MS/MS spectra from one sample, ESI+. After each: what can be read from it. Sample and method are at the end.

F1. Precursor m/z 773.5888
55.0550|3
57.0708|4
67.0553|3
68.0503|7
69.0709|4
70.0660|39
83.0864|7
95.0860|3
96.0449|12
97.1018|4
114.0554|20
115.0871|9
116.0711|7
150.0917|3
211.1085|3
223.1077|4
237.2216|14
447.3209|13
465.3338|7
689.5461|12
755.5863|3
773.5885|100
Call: Formula: undetermined. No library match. Elutes at 6.1 min.

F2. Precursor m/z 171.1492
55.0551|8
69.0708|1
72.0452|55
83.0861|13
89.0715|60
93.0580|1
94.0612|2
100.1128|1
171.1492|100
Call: Formula: undetermined. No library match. Elutes at 6.2 min.

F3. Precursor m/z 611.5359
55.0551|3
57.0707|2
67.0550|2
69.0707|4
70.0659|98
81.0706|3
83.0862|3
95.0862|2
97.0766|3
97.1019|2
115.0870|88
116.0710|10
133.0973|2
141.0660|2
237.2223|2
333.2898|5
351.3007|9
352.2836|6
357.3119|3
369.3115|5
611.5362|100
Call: Formula: undetermined. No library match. Elutes at 6.2 min.

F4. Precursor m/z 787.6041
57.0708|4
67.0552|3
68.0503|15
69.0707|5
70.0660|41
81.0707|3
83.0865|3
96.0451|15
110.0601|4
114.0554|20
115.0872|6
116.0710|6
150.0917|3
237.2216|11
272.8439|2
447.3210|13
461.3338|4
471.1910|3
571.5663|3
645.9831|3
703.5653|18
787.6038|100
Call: Formula: undetermined. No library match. Elutes at 6.3 min.

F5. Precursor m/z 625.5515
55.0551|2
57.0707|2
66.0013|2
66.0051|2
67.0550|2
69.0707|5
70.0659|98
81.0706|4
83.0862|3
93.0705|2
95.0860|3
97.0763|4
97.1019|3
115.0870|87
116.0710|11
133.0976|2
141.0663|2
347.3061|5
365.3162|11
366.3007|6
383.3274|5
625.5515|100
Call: Formula: undetermined. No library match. Elutes at 6.3 min.

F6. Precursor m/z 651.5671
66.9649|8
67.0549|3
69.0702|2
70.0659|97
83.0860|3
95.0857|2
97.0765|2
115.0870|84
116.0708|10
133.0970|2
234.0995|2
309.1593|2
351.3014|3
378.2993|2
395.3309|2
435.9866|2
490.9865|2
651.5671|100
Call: Formula: undetermined. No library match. Elutes at 6.4 min.

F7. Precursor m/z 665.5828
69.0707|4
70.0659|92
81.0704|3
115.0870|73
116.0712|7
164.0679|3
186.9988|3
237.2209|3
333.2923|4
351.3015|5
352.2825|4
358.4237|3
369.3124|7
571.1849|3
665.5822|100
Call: Formula: undetermined. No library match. Elutes at 6.5 min.

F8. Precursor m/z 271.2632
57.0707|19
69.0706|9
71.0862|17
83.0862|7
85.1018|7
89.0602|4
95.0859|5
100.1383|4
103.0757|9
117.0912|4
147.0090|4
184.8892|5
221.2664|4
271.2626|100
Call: Formula: undetermined. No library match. Elutes at 6.6 min.

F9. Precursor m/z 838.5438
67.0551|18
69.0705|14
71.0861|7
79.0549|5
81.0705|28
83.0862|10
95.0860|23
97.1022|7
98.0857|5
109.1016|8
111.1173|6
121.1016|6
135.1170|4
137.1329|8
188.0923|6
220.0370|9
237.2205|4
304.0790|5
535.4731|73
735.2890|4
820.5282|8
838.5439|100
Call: Formula: undetermined. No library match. Elutes at 7.1 min.

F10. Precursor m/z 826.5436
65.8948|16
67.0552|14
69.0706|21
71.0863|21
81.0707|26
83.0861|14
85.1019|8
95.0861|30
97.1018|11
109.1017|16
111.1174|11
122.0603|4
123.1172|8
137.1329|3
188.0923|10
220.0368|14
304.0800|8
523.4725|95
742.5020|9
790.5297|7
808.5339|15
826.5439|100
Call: Formula: undetermined. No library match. Elutes at 7.2 min.

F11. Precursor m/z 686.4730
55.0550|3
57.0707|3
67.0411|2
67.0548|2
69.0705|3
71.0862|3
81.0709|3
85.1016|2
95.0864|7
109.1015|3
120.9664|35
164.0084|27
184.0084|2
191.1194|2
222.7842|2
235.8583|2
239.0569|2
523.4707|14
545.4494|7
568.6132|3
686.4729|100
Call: Formula: undetermined. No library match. Elutes at 7.4 min.

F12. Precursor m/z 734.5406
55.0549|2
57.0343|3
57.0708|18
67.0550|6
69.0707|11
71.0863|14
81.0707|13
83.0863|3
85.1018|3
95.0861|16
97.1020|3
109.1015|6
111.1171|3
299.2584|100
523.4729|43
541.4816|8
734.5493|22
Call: Formula: undetermined. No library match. Elutes at 7.4 min.

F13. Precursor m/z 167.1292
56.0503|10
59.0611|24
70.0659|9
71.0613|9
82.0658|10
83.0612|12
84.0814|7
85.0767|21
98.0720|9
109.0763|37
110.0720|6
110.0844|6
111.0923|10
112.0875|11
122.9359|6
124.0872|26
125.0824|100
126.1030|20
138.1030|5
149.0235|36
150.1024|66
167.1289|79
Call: Formula: undetermined. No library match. Elutes at 7.7 min.

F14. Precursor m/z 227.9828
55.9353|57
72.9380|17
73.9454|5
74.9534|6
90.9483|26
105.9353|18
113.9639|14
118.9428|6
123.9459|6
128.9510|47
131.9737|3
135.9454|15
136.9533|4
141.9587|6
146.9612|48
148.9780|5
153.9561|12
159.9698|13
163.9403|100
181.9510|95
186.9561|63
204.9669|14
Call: Likely inorganic or metal-containing ion. Elutes at 8.4 min.

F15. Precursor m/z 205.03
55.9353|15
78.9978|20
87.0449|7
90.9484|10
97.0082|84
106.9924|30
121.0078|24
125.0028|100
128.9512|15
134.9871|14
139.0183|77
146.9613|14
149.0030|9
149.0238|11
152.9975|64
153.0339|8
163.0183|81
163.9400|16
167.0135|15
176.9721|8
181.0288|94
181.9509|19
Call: Probably not a sample metabolite as such: calcium adduct ion, CaC7H14O2Cl+. Elutes at 8.6 min.

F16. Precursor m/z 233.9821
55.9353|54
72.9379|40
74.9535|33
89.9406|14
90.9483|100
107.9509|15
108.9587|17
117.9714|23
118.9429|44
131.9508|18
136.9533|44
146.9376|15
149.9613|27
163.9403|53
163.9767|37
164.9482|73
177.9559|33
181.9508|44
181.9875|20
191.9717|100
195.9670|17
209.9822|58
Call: Likely inorganic or metal-containing ion. Elutes at 8.6 min.

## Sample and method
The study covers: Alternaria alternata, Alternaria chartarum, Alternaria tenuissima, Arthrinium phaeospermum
Instrument: Q Exactive Plus
Preparation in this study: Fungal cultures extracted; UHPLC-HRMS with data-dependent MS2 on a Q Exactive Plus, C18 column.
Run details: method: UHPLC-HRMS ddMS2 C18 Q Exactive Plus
Project: environmental fungi dataset 01
Keywords: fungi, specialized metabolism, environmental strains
